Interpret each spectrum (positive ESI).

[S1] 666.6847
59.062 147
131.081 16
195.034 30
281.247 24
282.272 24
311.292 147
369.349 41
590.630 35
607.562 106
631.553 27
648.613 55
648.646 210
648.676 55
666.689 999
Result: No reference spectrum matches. No formula scored well. Neutral losses: H2O to 648.676. By mass alone: 131.081 C5H11N2O2+. It comes off at 9.0 min.

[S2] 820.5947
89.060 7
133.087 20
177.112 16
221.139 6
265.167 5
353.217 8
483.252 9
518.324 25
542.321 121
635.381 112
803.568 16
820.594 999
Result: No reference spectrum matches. No formula scored well. Neutral losses: NH3 to 803.568. By mass alone: 89.060 C4H9O2+. It comes off at 1.5 min.

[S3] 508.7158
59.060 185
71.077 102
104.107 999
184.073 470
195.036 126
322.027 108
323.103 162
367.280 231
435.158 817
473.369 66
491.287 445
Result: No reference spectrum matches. No formula scored well. By mass alone: 104.107 C5H14NO+, 59.060 C2H7N2+. Commonly read as 104.107 (choline), though other structures fit. It comes off at 2.1 min.

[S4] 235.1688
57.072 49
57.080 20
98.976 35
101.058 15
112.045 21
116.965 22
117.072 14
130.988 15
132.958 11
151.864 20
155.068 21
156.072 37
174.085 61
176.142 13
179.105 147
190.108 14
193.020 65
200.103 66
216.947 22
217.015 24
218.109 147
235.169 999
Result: Ion formula probably C15H23O2+. The call may need more than this one scan. It comes off at 18.1 min.

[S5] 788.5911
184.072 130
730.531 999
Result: Ion formula probably C42H83N3O8P+. It comes off at 5.8 min.
Peaks: 184.072: C7H10N3O3+; 730.531: C39H75N2O8P+•
Chance of each structure for C42H82N3O8P [M+H]+: CCCCCCCCCCCCCCCC(=O)OCC(COP(=O)([O-])OCC[N+](C)(C)C)OC(=O)CCCCCCCCCCCCC1(CCCC)N=N1 14%; CCCCCCCCCCCCCCCCCC(=O)OCC(COP(=O)([O-])OCC[N+](C)(C)C)OC(=O)CCCCCCCCCCC1(CCCC)N=N1 5%; CCCCCCCCCCCCCCCCCC(=O)OCC(COP(=O)([O-])OCC[N+](C)(C)C)OC(=O)CCCCC1(CCCCCCCCCC)N=N1 3%; something else 78%

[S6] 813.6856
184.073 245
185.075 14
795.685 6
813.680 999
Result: Likely the lipid SM 42:2;O2 (C47H93N2O6P, [M+H]+). It comes off at 12.5 min.
Peaks: 184.073: C5H15NO4P+; 813.680: precursor

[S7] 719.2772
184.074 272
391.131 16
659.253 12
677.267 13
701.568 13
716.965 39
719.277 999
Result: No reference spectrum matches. Formula candidates: C32H47O18+ 0.12. It comes off at 4.9 min.

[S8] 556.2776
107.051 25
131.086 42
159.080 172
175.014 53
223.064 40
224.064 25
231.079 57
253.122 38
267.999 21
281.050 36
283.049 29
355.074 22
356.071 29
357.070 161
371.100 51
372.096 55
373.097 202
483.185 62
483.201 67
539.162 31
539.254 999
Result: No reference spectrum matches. No formula scored well. Neutral losses: NH3 to 539.254. It comes off at 3.1 min.

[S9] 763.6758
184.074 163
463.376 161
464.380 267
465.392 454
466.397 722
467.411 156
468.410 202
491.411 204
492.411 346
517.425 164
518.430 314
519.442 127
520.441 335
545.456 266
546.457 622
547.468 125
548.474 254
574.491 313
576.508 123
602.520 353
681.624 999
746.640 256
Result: Ion formula probably C48H91O6+. A better scan would help confirm this. It comes off at 9.4 min.

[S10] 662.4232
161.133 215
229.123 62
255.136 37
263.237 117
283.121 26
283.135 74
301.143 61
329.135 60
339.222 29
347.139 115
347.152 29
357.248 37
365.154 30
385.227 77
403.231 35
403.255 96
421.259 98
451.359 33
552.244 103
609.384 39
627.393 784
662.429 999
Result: Ion formula probably C37H60NO9+. It comes off at 3.1 min.
Peaks: 161.133: C12H17+; 229.123: C15H17O2+; 263.237: C18H31O+; 283.135: C18H19O3+; 301.143: C18H21O4+; 329.135: C26H17+; 347.139: C18H21NO6+•; 403.231: C20H35O8+; 421.259: C24H37O6+; 451.359: C31H47O2+; 627.393: C37H55O8+ (H2O + NH3 lost); 662.429: precursor

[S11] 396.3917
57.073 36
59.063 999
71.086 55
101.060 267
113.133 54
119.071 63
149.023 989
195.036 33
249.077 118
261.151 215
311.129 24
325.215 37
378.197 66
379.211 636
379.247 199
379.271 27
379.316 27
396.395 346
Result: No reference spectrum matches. No formula scored well. By mass alone: 119.071 C5H11O3+, 113.133 C8H17+, 71.086 C5H11+. It comes off at 16.1 min.

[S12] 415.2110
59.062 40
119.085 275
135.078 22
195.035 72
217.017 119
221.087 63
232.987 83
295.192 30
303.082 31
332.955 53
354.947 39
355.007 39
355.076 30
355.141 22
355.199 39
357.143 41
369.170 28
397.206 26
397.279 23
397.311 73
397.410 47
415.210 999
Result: Ion formula probably C24H31O6+. It comes off at 13.5 min.

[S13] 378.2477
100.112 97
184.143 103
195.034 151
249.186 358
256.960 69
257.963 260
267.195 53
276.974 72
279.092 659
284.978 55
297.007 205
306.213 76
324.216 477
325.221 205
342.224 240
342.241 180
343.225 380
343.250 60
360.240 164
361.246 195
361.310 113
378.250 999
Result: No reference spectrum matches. No formula scored well. Neutral losses: H2O to 360.240, 3 H2O to 324.216. By mass alone: 100.112 C6H14N+. It comes off at 13.1 min.

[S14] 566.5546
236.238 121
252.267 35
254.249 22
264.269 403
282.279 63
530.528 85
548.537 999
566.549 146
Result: Ion formula C36H72NO3+; adduct and structure open. It comes off at 7.5 min.

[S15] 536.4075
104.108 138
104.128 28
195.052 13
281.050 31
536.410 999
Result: Ion formula probably C28H59NO6P+. Class: Glycerophospholipids. It comes off at 3.3 min.
Peaks: 104.108: C5H14NO+; 536.410: precursor

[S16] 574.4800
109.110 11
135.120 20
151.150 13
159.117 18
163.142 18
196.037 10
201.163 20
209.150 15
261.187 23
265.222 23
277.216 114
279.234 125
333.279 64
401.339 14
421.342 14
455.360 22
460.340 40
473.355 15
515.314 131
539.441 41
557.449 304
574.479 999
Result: Ion formula C36H64NO4+; adduct and structure open. A better scan would help confirm this. It comes off at 3.5 min.

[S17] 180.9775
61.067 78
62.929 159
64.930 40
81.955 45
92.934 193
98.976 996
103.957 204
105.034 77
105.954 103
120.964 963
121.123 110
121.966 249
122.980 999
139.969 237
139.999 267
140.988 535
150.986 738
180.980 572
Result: Reads as inorganic or metal-containing ion. It comes off at 16.8 min.

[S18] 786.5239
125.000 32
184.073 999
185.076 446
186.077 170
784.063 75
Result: Ion formula probably C40H78NNaO10P+. Another ion of the same compound would help confirm this. It comes off at 6.6 min.

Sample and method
Organism or sample type: Homo sapiens
Sample: clinical group: no significant arthralgia, stayed on therapy; treatment: aromatase inhibitor therapy; time: 3 months; material: serum; method: positive mode
Project: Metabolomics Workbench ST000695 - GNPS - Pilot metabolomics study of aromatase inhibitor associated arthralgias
